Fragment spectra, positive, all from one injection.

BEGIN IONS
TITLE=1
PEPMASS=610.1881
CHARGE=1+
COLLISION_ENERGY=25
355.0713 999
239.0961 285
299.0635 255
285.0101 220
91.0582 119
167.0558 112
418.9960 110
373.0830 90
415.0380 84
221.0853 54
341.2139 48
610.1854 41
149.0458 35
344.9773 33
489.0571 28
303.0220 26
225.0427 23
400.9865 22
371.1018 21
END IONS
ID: Reads as siloxane background ion. (p = 0.95). Retention time: 20.4 min.

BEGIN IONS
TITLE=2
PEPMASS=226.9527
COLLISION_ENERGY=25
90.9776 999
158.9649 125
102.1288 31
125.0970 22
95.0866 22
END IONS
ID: Probably not a sample metabolite as such: salt cluster ion, C3HO4F3Na3+. (p = 0.97). Retention time: 20.4 min.

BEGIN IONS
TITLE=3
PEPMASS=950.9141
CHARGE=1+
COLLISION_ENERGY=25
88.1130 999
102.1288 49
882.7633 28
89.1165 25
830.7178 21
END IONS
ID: Tentative composition C60H120NO6+. (p = 0.64). Retention time: 20.4 min.

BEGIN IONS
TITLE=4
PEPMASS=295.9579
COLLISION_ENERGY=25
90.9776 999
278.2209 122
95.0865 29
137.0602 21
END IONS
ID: Reads as inorganic or metal-containing ion. This scan alone may not settle the call. (p = 0.78). Retention time: 20.4 min.

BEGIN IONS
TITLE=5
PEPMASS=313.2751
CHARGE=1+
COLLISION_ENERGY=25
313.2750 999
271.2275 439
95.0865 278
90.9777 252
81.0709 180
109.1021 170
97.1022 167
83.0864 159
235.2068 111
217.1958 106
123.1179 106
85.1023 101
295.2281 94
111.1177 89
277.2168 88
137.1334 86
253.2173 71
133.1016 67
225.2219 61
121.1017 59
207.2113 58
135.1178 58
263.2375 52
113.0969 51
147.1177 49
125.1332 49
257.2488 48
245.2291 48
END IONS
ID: The ion is C19H37O3+. (p = 0.99). Retention time: 20.4 min.
Fragment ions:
- 81.0709 C6H9+
- 83.0864 C6H11+
- 85.1023 C6H13+
- 95.0865 C7H11+
- 97.1022 C7H13+
- 109.1021 C8H13+
- 111.1177 C8H15+
- 113.0969 C7H13O+
- 121.1017 C9H13+
- 123.1179 C9H15+
- 125.1332 C9H17+
- 133.1016 C10H13+
- 135.1178 C10H15+
- 137.1334 C10H17+
- 147.1177 C11H15+
- 235.2068 C16H27O+
- 245.2291 C18H29+
- 253.2173 C16H29O2+
- 257.2488 C16H33O2+
- 313.2750 precursor

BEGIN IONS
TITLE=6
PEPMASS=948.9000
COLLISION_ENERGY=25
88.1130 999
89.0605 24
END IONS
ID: Tentative composition C60H118NO6+. Likely class: Glycerolipids. (p = 0.75). Retention time: 20.4 min.

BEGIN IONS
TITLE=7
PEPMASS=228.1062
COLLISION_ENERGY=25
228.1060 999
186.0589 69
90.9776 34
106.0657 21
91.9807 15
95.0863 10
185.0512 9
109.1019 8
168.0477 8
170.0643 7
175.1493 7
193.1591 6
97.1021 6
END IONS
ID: Mass differences fit C3H6 to 186.0589. By mass alone: 109.1019 C8H13+, 106.0657 C7H8N+, 97.1021 C7H13+, 95.0863 C7H11+. No confident formula. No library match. Retention time: 20.4 min.

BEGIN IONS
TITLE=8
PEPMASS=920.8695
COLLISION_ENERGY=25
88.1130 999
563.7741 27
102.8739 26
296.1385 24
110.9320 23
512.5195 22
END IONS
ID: Tentative composition C58H114NO6+. (p = 0.61). Retention time: 20.4 min.

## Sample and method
Species: Mus musculus
Mass spectrometer: Thermo Q Exactive Plus Orbitrap
Run details: genotype: wild type; method: positive mode, reversed phase C18; treatment: high-fat diet; material: liver; time: 16 weeks; chromatography: Reversed phase; ACQUITY UPLC CSH C18 (100 x 2.1mm,1.7um)
Data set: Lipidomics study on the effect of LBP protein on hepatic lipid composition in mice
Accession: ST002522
